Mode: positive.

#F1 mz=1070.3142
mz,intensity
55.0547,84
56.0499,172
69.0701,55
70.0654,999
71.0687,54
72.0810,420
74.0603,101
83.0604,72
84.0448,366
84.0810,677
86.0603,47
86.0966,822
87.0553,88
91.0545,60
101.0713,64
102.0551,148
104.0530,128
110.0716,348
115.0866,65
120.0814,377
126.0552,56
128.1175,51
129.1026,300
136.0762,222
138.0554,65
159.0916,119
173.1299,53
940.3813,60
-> By mass alone: 159.0916 C10H11N2+, 138.0554 C7H8NO2+, 136.0762 C8H10NO+, 129.1026 C6H13N2O+, 120.0814 C8H10N+, 115.0866 C5H11N2O+, 102.0551 C4H8NO2+, 101.0713 C4H9N2O+, 91.0545 C7H7+, 87.0553 C3H7N2O+, 86.0966 C5H12N+, 84.0810 C5H10N+, 84.0448 C4H6NO+, 83.0604 C4H7N2+, 74.0603 C3H8NO+, 72.0810 C4H10N+, 70.0654 C4H8N+, 69.0701 C5H9+, 56.0499 C3H6N+, 55.0547 C4H7+. RT = 315 s

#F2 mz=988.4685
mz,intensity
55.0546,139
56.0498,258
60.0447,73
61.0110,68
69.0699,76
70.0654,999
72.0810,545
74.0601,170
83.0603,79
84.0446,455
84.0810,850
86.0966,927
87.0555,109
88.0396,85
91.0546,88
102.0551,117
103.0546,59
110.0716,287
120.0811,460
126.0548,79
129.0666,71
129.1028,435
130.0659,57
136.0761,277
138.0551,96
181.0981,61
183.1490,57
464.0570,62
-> By mass alone: 136.0761 C8H10NO+, 130.0659 C9H8N+, 129.1028 C6H13N2O+, 120.0811 C8H10N+, 110.0716 C5H8N3+, 103.0546 C8H7+, 102.0551 C4H8NO2+, 91.0546 C7H7+, 88.0396 C3H6NO2+, 87.0555 C3H7N2O+, 86.0966 C5H12N+, 84.0810 C5H10N+, 84.0446 C4H6NO+, 83.0603 C4H7N2+, 74.0601 C3H8NO+, 72.0810 C4H10N+, 70.0654 C4H8N+, 69.0699 C5H9+, 60.0447 C2H6NO+, 56.0498 C3H6N+, 55.0546 C4H7+. RT = 317 s

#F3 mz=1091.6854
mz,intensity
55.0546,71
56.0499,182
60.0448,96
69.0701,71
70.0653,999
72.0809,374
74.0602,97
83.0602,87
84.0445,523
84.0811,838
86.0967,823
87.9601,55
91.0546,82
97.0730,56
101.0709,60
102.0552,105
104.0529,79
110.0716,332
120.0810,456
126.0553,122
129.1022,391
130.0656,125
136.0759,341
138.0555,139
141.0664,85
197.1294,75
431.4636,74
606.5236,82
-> By mass alone: 141.0664 C6H9N2O2+, 138.0555 C7H8NO2+, 130.0656 C9H8N+, 126.0553 C6H8NO2+, 120.0810 C8H10N+, 102.0552 C4H8NO2+, 101.0709 C4H9N2O+, 91.0546 C7H7+, 86.0967 C5H12N+, 84.0811 C5H10N+, 84.0445 C4H6NO+, 83.0602 C4H7N2+, 74.0602 C3H8NO+, 72.0809 C4H10N+, 70.0653 C4H8N+, 69.0701 C5H9+, 60.0448 C2H6NO+, 56.0499 C3H6N+, 55.0546 C4H7+. RT = 314 s

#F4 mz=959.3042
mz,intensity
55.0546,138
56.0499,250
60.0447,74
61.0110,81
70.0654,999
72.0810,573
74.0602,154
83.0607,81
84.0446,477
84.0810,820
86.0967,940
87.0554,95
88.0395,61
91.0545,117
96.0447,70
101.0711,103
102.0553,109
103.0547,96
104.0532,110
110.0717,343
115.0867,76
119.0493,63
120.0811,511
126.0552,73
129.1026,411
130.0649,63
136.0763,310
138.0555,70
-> By mass alone: 138.0555 C7H8NO2+, 136.0763 C8H10NO+, 130.0649 C9H8N+, 129.1026 C6H13N2O+, 126.0552 C6H8NO2+, 120.0811 C8H10N+, 115.0867 C5H11N2O+, 103.0547 C8H7+, 102.0553 C4H8NO2+, 101.0711 C4H9N2O+, 96.0447 C5H6NO+, 91.0545 C7H7+, 88.0395 C3H6NO2+, 87.0554 C3H7N2O+, 86.0967 C5H12N+, 84.0810 C5H10N+, 84.0446 C4H6NO+, 83.0607 C4H7N2+, 74.0602 C3H8NO+, 72.0810 C4H10N+, 70.0654 C4H8N+, 60.0447 C2H6NO+, 56.0499 C3H6N+, 55.0546 C4H7+. RT = 315 s

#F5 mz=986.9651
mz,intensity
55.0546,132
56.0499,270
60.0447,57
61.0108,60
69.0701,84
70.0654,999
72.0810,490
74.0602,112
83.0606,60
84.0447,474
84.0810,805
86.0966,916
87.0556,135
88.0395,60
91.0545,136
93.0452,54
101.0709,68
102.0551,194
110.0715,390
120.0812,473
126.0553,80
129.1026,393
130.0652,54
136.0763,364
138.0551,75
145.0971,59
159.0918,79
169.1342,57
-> By mass alone: 169.1342 C9H17N2O+, 159.0918 C10H11N2+, 145.0971 C6H13N2O2+, 136.0763 C8H10NO+, 130.0652 C9H8N+, 129.1026 C6H13N2O+, 126.0553 C6H8NO2+, 120.0812 C8H10N+, 110.0715 C5H8N3+, 102.0551 C4H8NO2+, 101.0709 C4H9N2O+, 93.0452 C5H5N2+, 91.0545 C7H7+, 88.0395 C3H6NO2+, 87.0556 C3H7N2O+, 86.0966 C5H12N+, 84.0810 C5H10N+, 84.0447 C4H6NO+, 83.0606 C4H7N2+, 74.0602 C3H8NO+, 72.0810 C4H10N+, 70.0654 C4H8N+, 69.0701 C5H9+, 60.0447 C2H6NO+, 56.0499 C3H6N+, 55.0546 C4H7+. RT = 315 s

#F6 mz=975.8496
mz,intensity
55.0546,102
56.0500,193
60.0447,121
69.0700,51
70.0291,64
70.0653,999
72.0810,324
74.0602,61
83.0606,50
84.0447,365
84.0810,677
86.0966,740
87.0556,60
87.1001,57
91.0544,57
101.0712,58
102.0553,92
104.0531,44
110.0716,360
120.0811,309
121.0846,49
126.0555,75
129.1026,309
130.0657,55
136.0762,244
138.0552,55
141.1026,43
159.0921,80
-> By mass alone: 159.0921 C10H11N2+, 136.0762 C8H10NO+, 130.0657 C9H8N+, 129.1026 C6H13N2O+, 126.0555 C6H8NO2+, 120.0811 C8H10N+, 110.0716 C5H8N3+, 102.0553 C4H8NO2+, 101.0712 C4H9N2O+, 91.0544 C7H7+, 87.0556 C3H7N2O+, 86.0966 C5H12N+, 84.0810 C5H10N+, 84.0447 C4H6NO+, 83.0606 C4H7N2+, 74.0602 C3H8NO+, 72.0810 C4H10N+, 70.0653 C4H8N+, 70.0291 C3H4NO+, 69.0700 C5H9+, 60.0447 C2H6NO+, 56.0500 C3H6N+, 55.0546 C4H7+. RT = 318 s

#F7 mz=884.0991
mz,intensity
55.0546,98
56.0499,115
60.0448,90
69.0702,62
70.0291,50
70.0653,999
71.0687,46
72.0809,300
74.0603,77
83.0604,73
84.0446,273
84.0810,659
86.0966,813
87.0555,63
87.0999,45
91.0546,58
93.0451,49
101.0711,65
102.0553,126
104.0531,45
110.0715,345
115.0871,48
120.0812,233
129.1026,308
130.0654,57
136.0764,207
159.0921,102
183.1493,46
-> By mass alone: 159.0921 C10H11N2+, 136.0764 C8H10NO+, 130.0654 C9H8N+, 129.1026 C6H13N2O+, 120.0812 C8H10N+, 110.0715 C5H8N3+, 102.0553 C4H8NO2+, 101.0711 C4H9N2O+, 91.0546 C7H7+, 87.0555 C3H7N2O+, 86.0966 C5H12N+, 84.0810 C5H10N+, 84.0446 C4H6NO+, 83.0604 C4H7N2+, 74.0603 C3H8NO+, 72.0809 C4H10N+, 70.0653 C4H8N+, 69.0702 C5H9+, 60.0448 C2H6NO+, 56.0499 C3H6N+, 55.0546 C4H7+. RT = 317 s

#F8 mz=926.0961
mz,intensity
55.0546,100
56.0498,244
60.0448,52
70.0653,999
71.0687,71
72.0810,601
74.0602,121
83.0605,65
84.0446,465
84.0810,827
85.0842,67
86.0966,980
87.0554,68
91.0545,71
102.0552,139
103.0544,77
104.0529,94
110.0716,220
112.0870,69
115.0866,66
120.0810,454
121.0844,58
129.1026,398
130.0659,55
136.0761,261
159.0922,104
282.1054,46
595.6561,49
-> By mass alone: 159.0922 C10H11N2+, 136.0761 C8H10NO+, 130.0659 C9H8N+, 129.1026 C6H13N2O+, 120.0810 C8H10N+, 115.0866 C5H11N2O+, 112.0870 C5H10N3+, 110.0716 C5H8N3+, 103.0544 C8H7+, 102.0552 C4H8NO2+, 91.0545 C7H7+, 87.0554 C3H7N2O+, 86.0966 C5H12N+, 84.0810 C5H10N+, 84.0446 C4H6NO+, 83.0605 C4H7N2+, 74.0602 C3H8NO+, 72.0810 C4H10N+, 70.0653 C4H8N+, 60.0448 C2H6NO+, 56.0498 C3H6N+, 55.0546 C4H7+. RT = 314 s

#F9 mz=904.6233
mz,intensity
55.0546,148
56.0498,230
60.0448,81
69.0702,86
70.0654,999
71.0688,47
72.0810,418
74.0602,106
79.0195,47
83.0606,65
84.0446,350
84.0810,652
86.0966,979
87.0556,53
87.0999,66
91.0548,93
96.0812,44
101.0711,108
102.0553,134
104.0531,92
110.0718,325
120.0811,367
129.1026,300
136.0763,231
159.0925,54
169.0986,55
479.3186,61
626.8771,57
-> By mass alone: 159.0925 C10H11N2+, 136.0763 C8H10NO+, 129.1026 C6H13N2O+, 120.0811 C8H10N+, 102.0553 C4H8NO2+, 101.0711 C4H9N2O+, 91.0548 C7H7+, 87.0556 C3H7N2O+, 86.0966 C5H12N+, 84.0810 C5H10N+, 84.0446 C4H6NO+, 83.0606 C4H7N2+, 74.0602 C3H8NO+, 72.0810 C4H10N+, 70.0654 C4H8N+, 69.0702 C5H9+, 60.0448 C2H6NO+, 56.0498 C3H6N+, 55.0546 C4H7+. RT = 313 s

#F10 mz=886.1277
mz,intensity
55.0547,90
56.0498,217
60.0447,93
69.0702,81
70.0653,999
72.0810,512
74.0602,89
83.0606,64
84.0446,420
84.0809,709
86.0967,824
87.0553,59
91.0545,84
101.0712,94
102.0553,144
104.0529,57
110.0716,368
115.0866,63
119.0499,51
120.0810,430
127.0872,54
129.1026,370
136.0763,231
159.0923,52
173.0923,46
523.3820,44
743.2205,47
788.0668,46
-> By mass alone: 159.0923 C10H11N2+, 136.0763 C8H10NO+, 129.1026 C6H13N2O+, 127.0872 C6H11N2O+, 120.0810 C8H10N+, 115.0866 C5H11N2O+, 102.0553 C4H8NO2+, 101.0712 C4H9N2O+, 91.0545 C7H7+, 87.0553 C3H7N2O+, 86.0967 C5H12N+, 84.0809 C5H10N+, 84.0446 C4H6NO+, 83.0606 C4H7N2+, 74.0602 C3H8NO+, 72.0810 C4H10N+, 70.0653 C4H8N+, 69.0702 C5H9+, 60.0447 C2H6NO+, 56.0498 C3H6N+, 55.0547 C4H7+. RT = 313 s

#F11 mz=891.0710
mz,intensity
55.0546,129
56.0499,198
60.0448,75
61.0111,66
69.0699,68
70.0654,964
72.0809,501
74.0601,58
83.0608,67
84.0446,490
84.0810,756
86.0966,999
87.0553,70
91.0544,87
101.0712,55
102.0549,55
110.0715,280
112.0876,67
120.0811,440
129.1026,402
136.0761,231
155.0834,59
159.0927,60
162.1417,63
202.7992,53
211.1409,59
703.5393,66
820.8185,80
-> By mass alone: 136.0761 C8H10NO+, 129.1026 C6H13N2O+, 120.0811 C8H10N+, 110.0715 C5H8N3+, 102.0549 C4H8NO2+, 101.0712 C4H9N2O+, 91.0544 C7H7+, 87.0553 C3H7N2O+, 86.0966 C5H12N+, 84.0810 C5H10N+, 84.0446 C4H6NO+, 83.0608 C4H7N2+, 74.0601 C3H8NO+, 72.0809 C4H10N+, 70.0654 C4H8N+, 69.0699 C5H9+, 60.0448 C2H6NO+, 56.0499 C3H6N+, 55.0546 C4H7+. RT = 317 s

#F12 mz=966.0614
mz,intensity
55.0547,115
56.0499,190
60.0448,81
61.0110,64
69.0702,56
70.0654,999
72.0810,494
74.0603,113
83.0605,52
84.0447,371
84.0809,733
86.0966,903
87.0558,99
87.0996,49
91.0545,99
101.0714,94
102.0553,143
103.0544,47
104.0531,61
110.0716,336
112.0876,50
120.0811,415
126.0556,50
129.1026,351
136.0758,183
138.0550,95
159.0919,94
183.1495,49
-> By mass alone: 159.0919 C10H11N2+, 129.1026 C6H13N2O+, 126.0556 C6H8NO2+, 120.0811 C8H10N+, 102.0553 C4H8NO2+, 101.0714 C4H9N2O+, 91.0545 C7H7+, 87.0558 C3H7N2O+, 86.0966 C5H12N+, 84.0809 C5H10N+, 84.0447 C4H6NO+, 83.0605 C4H7N2+, 74.0603 C3H8NO+, 72.0810 C4H10N+, 70.0654 C4H8N+, 69.0702 C5H9+, 60.0448 C2H6NO+, 56.0499 C3H6N+, 55.0547 C4H7+. RT = 314 s

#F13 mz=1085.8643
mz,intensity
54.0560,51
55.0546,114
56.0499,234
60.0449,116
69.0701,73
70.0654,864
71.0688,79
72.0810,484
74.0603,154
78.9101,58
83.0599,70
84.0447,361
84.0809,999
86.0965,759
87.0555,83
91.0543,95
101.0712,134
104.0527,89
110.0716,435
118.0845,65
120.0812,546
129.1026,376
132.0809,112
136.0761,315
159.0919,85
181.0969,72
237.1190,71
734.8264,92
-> By mass alone: 159.0919 C10H11N2+, 136.0761 C8H10NO+, 132.0809 C9H10N+, 129.1026 C6H13N2O+, 120.0812 C8H10N+, 101.0712 C4H9N2O+, 91.0543 C7H7+, 87.0555 C3H7N2O+, 86.0965 C5H12N+, 84.0809 C5H10N+, 84.0447 C4H6NO+, 83.0599 C4H7N2+, 74.0603 C3H8NO+, 72.0810 C4H10N+, 70.0654 C4H8N+, 69.0701 C5H9+, 60.0449 C2H6NO+, 56.0499 C3H6N+, 55.0546 C4H7+. RT = 317 s

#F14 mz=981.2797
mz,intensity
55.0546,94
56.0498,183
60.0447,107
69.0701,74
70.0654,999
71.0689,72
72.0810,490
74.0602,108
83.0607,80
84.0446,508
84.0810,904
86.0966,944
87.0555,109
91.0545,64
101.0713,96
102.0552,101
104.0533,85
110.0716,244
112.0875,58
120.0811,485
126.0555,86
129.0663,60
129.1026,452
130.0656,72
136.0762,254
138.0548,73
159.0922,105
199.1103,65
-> By mass alone: 159.0922 C10H11N2+, 136.0762 C8H10NO+, 130.0656 C9H8N+, 129.1026 C6H13N2O+, 129.0663 C5H9N2O2+, 126.0555 C6H8NO2+, 120.0811 C8H10N+, 102.0552 C4H8NO2+, 101.0713 C4H9N2O+, 91.0545 C7H7+, 87.0555 C3H7N2O+, 86.0966 C5H12N+, 84.0810 C5H10N+, 84.0446 C4H6NO+, 83.0607 C4H7N2+, 74.0602 C3H8NO+, 72.0810 C4H10N+, 70.0654 C4H8N+, 69.0701 C5H9+, 60.0447 C2H6NO+, 56.0498 C3H6N+, 55.0546 C4H7+. RT = 315 s

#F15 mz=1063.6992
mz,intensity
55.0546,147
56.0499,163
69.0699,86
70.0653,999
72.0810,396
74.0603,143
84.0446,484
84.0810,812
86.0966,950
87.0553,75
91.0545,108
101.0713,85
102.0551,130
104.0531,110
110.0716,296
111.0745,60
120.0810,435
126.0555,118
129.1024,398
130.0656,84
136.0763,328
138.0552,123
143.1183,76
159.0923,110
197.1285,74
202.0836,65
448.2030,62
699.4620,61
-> By mass alone: 159.0923 C10H11N2+, 143.1183 C7H15N2O+, 136.0763 C8H10NO+, 130.0656 C9H8N+, 126.0555 C6H8NO2+, 120.0810 C8H10N+, 102.0551 C4H8NO2+, 101.0713 C4H9N2O+, 91.0545 C7H7+, 87.0553 C3H7N2O+, 86.0966 C5H12N+, 84.0810 C5H10N+, 84.0446 C4H6NO+, 74.0603 C3H8NO+, 72.0810 C4H10N+, 70.0653 C4H8N+, 69.0699 C5H9+, 56.0499 C3H6N+, 55.0546 C4H7+. RT = 318 s

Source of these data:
Instrument: Q Exactive
Run type: blank
Data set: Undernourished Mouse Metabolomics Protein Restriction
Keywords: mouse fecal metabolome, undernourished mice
